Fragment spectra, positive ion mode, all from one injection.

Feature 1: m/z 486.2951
{"peak_list": [[120.9655, 20], [142.9408, 15], [146.0092, 12], [155.9734, 11], [176.9914, 61, "C3H7NaO5P+"], [182.9390, 12], [195.0048, 19], [217.0178, 11], [290.1384, 11], [310.0499, 13], [383.1965, 10, "C18H33NaO5P+"], [399.3685, 13], [443.2517, 100, "C21H41NaO6P+"], [444.2553, 33]]}
Result: Tentatively the lipid LPE O-18:2 (C23H46NO6P, [M+Na]+). Estimated probability 0.59. tR 6.8 min.

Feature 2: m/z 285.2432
{"peak_list": [[64.0303, 9], [91.0562, 25], [95.0501, 11, "C6H7O+"], [95.0822, 9], [97.1193, 10], [105.0666, 10], [107.0499, 20, "C7H7O+"], [107.0859, 15, "C8H11+"], [115.0556, 9], [119.0853, 100, "C9H11+"], [121.0989, 28], [135.0808, 16, "C9H11O+"], [141.1355, 9], [200.8778, 9]]}
Result: Ion formula probably C17H33O3+. Estimated probability 0.54. tR 7.6 min.
Candidates for C17H32O3 [M+H]+, with the chance of each: 10-hydroxy-11,11,13-trimethyltetradecane-5,9-dione, CCCCC(=O)CCCC(=O)C(O)C(C)(C)CC(C)C (0.10) | not listed (0.90)

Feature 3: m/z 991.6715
{"peak_list": [[104.1036, 13], [160.0992, 14], [184.0744, 100], [185.0783, 17], [226.1183, 20], [227.1059, 13], [310.1326, 13, "C12H26NO4P2+"], [323.8407, 13], [459.2497, 15], [496.3363, 47], [497.3405, 13], [511.7497, 12], [519.3251, 19], [633.4692, 12]]}
Result: Composition C48H101N2O14P2+; not identified further. A better scan would help confirm this. Estimated probability 0.96. tR 6.4 min.

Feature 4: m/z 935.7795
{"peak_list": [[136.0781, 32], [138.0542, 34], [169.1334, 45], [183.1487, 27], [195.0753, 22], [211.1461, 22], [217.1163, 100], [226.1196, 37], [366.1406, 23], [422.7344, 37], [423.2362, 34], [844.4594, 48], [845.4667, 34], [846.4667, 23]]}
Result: Unknown. tR 4.4 min.

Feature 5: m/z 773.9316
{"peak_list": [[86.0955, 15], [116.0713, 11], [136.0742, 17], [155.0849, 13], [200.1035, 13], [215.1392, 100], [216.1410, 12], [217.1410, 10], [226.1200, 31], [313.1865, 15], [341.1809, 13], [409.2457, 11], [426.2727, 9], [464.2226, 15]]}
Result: By mass alone: 116.0713 C5H10NO2+, 86.0955 C5H12N+. tR 4.3 min.

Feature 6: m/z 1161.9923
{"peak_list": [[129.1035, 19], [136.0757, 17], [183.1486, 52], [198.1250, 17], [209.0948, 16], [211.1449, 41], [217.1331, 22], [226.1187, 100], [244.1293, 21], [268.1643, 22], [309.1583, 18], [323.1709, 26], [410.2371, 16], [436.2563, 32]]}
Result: Not annotated. tR 4.9 min.

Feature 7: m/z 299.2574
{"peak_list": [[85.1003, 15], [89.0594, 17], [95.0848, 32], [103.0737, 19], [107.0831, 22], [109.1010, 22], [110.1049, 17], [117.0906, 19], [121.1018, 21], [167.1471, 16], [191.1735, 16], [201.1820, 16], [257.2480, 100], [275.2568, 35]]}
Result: Ion formula probably C18H35O3+. tR 8.3 min.

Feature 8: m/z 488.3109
{"peak_list": [[79.0532, 7], [120.9665, 10], [148.9806, 7], [176.9911, 28], [195.0037, 7], [329.0301, 6], [367.1111, 6], [417.2257, 9], [427.2595, 9, "C21H41NaO5P+"], [428.2542, 6, "C20H40NNaO5P+"], [445.2686, 100, "C21H43NaO6P+"], [446.2697, 34], [447.2782, 7], [488.3143, 9, "precursor"]]}
Result: Tentatively the lipid LPE O-18:1 (C23H48NO6P, [M+Na]+). Estimated probability 0.61. tR 7.3 min.

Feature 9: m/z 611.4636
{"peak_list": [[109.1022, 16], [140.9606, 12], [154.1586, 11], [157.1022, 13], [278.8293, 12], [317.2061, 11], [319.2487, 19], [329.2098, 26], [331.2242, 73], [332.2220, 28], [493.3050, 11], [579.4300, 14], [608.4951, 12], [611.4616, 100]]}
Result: Tentative formulas, best first: C34H63N2O7+ 0.09. By mass alone: 157.1022 C12H13+, 154.1586 C10H20N+, 109.1022 C8H13+. tR 10.5 min.

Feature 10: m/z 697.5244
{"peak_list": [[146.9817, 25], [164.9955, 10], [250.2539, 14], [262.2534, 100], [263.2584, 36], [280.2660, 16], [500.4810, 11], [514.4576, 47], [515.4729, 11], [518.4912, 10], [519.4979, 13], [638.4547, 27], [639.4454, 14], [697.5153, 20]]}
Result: Losses from the precursor: C3H9N to 638.4547. tR 9.4 min.

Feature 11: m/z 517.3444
{"peak_list": [[123.0450, 8], [145.8552, 7], [251.0489, 73], [307.1096, 97, "C16H20O4P+"], [308.1140, 18], [312.8990, 9], [363.1712, 100, "C20H28O4P+"], [364.1747, 35], [365.1070, 9], [419.2360, 14, "C24H36O4P+"], [473.3947, 12], [515.2722, 7], [515.3566, 8], [515.4473, 9]]}
Result: Likely formula C31H49O4P ([M+H]+, ion C31H50O4P+). Class: Organic phosphoric acids and derivatives. Estimated probability 0.90. tR 9.7 min.
Candidates for C31H49O4P [M+H]+, with the chance of each: CC(C)OP(=O)(Oc1ccc(C(C)(C)C)cc1C(C)(C)C)Oc1ccc(C(C)(C)C)cc1C(C)(C)C (in silico) (0.14) | CCCOP(=O)(Oc1ccc(C(C)(C)C)cc1C(C)(C)C)Oc1ccc(C(C)(C)C)cc1C(C)(C)C (in silico) (0.06) | not listed (0.80)

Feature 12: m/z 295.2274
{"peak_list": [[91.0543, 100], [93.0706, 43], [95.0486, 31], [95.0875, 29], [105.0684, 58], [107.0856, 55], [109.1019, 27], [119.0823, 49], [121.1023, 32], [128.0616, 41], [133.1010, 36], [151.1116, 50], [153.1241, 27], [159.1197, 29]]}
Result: Composition C18H31O3+; not identified further. tR 5.9 min.

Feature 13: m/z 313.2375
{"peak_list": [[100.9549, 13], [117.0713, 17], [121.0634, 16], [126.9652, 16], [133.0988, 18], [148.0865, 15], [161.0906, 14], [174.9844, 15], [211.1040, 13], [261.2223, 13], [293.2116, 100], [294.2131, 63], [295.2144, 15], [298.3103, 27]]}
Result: Ion formula probably C18H33O4+. A better scan would help confirm this. Much of the strong signal is not assigned to this ion. tR 6.1 min.

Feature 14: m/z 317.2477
{"peak_list": [[91.0536, 43, "C7H7+"], [105.0696, 100, "C8H9+"], [107.0866, 44, "C8H11+"], [119.0851, 83, "C9H11+"], [121.1007, 46, "C9H13+"], [131.0855, 55, "C10H11+"], [133.0996, 100], [135.1160, 54, "C10H15+"], [145.1011, 46, "C11H13+"], [159.1168, 48, "C12H15+"], [161.1328, 41, "C12H17+"], [173.1332, 50, "C13H17+"], [175.1471, 33, "C13H19+"], [189.1629, 33, "C14H21+"]]}
Result: Composition C21H33O2+; not identified further. Estimated probability 1.00. tR 8.5 min.

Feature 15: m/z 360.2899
{"peak_list": [[91.0546, 58, "C7H7+"], [93.0703, 44, "C7H9+"], [105.0703, 76, "C8H9+"], [117.0701, 100, "C9H9+"], [119.0852, 80, "C9H11+"], [131.0852, 89, "C10H11+"], [133.1009, 71, "C10H13+"], [143.0866, 51], [145.1019, 77, "C11H13+"], [147.1175, 54, "C11H15+"], [157.1007, 84], [159.1159, 54, "C12H15+"], [171.1175, 47], [185.1330, 41]]}
Result: Ion formula probably C20H42NO2S+. The call may need more than this one scan. Estimated probability 0.63. tR 8.7 min.

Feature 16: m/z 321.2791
{"peak_list": [[79.0548, 26, "C6H7+"], [81.0696, 49, "C6H9+"], [91.0550, 30, "C7H7+"], [93.0692, 26, "C7H9+"], [95.0859, 100, "C7H11+"], [105.0715, 25, "C8H9+"], [109.1010, 95, "C8H13+"], [117.0680, 22], [121.1007, 53, "C9H13+"], [131.0842, 34, "C10H11+"], [133.1001, 30, "C10H13+"], [135.1174, 23, "C10H15+"], [145.1013, 35, "C11H13+"], [159.1171, 22, "C12H15+"]]}
Result: Likely formula C21H36O2 ([M+H]+, ion C21H37O2+). Class: Fatty Acyls. Estimated probability 0.86. tR 9.1 min.

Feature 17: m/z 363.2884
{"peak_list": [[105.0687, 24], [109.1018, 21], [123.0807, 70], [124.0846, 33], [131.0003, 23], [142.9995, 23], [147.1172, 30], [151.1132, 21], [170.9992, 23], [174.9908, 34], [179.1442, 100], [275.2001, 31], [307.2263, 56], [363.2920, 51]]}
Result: Tentative formulas, best first: C23H39O3+ 0.54. Assuming C23H39O3+: peaks explained: 307.2263 C19H31O3+, 275.2001 C18H27O2+, 179.1442 C12H19O+, 151.1132 C10H15O+, 147.1172 C11H15+, 123.0807 C8H11O+, 109.1018 C8H13+, 105.0687 C8H9+. Losses from the precursor: C4H8 to 307.2263. tR 8.2 min.

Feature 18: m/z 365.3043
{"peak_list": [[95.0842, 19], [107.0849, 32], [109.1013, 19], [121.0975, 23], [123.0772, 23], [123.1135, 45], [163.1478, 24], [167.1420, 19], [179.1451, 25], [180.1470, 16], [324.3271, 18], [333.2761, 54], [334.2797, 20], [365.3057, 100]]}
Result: Losses from the precursor: CH4O to 333.2761. tR 9.5 min.

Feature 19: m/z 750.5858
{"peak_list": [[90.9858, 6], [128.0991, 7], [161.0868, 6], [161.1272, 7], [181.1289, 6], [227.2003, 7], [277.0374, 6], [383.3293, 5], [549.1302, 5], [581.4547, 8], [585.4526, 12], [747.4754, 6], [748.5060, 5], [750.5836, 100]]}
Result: Composition C42H81NNaO8+; not identified further. This ion alone may not settle the call. tR 10.3 min.

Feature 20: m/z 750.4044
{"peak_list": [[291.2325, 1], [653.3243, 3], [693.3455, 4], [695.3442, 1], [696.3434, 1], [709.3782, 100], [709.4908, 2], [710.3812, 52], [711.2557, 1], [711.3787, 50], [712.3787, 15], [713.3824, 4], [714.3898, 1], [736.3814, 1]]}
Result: Tentative formulas, best first: C46H56NO8+ 0.16. tR 12.0 min.

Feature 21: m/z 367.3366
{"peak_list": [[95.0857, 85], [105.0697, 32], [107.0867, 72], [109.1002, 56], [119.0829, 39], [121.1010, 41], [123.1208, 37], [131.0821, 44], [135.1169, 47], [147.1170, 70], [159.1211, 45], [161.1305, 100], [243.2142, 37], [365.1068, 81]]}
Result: Ion formula probably C27H43+. Much of the strong signal is not assigned to this ion. tR 9.9 min.

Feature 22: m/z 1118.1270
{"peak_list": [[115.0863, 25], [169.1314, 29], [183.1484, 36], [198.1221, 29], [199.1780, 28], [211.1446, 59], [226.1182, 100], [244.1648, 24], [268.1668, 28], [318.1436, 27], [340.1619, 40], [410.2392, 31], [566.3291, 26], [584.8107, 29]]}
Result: By mass alone: 115.0863 C5H11N2O+. tR 5.2 min.

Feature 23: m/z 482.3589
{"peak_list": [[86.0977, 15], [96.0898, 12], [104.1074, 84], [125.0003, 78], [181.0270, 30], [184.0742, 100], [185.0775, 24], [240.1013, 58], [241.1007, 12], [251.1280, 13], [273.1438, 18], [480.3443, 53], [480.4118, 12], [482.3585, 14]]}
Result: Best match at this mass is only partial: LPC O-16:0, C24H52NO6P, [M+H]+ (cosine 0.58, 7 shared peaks). By mass alone: 104.1074 C5H14NO+, 86.0977 C5H12N+. Often a marker: 104.1074 (choline); isomers are possible. tR 6.7 min.

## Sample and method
Source: Homo sapiens
Instrument: maXis
Study design: Untargeted LC-MS metabolomics of human breast milk samples to detect maternal drugs and dietary compounds in milk. The runs are milk samples from mothers plus blanks; there is no experimental group design.
Material: breast milk
Method: RPLC positive mode, maXis impact HD
Study: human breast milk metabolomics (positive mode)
Tags: breast milk, prenatal, drugs
Repository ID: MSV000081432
